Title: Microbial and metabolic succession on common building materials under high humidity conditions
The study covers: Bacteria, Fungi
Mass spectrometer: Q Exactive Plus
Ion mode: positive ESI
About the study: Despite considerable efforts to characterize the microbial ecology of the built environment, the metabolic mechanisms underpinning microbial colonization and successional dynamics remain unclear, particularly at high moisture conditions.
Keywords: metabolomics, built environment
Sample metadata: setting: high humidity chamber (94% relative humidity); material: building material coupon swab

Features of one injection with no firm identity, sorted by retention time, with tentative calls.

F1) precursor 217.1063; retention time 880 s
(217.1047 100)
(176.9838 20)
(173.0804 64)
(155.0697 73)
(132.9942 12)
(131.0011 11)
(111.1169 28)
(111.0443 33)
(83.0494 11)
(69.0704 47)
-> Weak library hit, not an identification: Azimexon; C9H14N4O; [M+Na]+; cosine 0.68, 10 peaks. Tentative formulas, best first: C10H17O5+ (score 0.88, explains 62%). The first would be C10H16O5 as [M+H]+. Under C10H17O5+: fragment formulas: 173.0804 C8H13O4+, 155.0697 C8H11O3+, 111.1169 C8H15+, 111.0443 C6H7O2+, 83.0494 C5H7O+, 69.0704 C5H9+.

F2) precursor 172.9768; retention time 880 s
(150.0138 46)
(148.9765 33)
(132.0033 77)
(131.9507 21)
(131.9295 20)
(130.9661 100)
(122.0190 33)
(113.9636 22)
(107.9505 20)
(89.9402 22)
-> Likely inorganic or metal-containing ion. (p = 0.80)

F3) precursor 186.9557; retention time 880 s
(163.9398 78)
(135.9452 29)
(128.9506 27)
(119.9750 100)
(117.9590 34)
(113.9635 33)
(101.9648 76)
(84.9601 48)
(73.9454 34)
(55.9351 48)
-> Likely inorganic or metal-containing ion. (p = 0.80)

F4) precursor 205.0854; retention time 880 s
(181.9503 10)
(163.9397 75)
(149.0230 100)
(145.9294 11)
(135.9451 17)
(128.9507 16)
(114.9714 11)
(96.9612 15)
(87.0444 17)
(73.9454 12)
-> Tentatively Monobutyl phthalate, CCCCOC(=O)c1ccccc1C(=O)O or a related isomer (C12H14O4, [M+H-H2O]+). Much of the strong signal is not assigned to this ion.

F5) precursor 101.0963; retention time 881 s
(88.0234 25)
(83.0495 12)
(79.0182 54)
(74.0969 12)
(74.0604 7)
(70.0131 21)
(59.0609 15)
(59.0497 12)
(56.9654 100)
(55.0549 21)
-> Tentative composition C6H13O+. This scan alone may not settle the call. Much of the strong signal is not assigned to this ion.

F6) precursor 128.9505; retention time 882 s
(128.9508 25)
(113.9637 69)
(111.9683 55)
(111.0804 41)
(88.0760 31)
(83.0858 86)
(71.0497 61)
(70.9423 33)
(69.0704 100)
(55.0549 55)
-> Tentative composition C2H3Cl2O2+. The call may need more than this one scan. Much of the strong signal is not assigned to this ion.

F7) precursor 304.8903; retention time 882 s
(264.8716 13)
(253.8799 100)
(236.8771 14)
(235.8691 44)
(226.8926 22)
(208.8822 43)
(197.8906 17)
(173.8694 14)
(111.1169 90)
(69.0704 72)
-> Likely inorganic or metal-containing ion. (p = 0.80)

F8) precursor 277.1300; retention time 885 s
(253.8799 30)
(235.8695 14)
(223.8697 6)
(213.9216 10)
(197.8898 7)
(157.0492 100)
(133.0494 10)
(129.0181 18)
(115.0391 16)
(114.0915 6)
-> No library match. Formula: undetermined. By mass alone: 115.0391 C5H7O3+.

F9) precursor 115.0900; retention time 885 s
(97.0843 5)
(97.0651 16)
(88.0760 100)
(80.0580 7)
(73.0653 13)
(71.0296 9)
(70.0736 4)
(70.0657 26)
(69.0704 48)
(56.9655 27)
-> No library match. Formula: undetermined.

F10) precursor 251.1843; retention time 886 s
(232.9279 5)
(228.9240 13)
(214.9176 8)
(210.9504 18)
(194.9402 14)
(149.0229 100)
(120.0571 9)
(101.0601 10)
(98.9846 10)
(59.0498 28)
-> Tentative composition C12H27O5+. The call may need more than this one scan. Much of the strong signal is not assigned to this ion.

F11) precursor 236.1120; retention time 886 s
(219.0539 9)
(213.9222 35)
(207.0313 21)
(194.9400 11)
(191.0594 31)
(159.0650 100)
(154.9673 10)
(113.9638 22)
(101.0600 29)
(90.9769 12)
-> [M+NH4]+ of C9H14O6; best candidate, uncertain: triacetin, CC(=O)OCC(COC(C)=O)OC(C)=O.

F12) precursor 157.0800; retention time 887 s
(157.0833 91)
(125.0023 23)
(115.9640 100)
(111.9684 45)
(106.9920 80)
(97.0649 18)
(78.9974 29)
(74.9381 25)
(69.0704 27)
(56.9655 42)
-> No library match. Formula: undetermined. By mass alone: 69.0704 C5H9+.

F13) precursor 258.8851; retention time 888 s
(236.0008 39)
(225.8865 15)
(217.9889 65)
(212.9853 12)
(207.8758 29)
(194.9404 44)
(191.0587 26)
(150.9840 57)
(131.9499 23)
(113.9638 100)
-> Likely inorganic or metal-containing ion. (p = 0.80)

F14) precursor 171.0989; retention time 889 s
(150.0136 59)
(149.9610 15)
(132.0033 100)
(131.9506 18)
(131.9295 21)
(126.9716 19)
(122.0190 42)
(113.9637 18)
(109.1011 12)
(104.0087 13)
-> The ion is C7H16NaO3+. This ion alone may not settle the call. Much of the strong signal is not assigned to this ion.

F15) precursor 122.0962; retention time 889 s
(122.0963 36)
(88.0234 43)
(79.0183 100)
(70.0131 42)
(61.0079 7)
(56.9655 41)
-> Tentative composition C8H12N+. This scan alone may not settle the call. Much of the strong signal is not assigned to this ion.
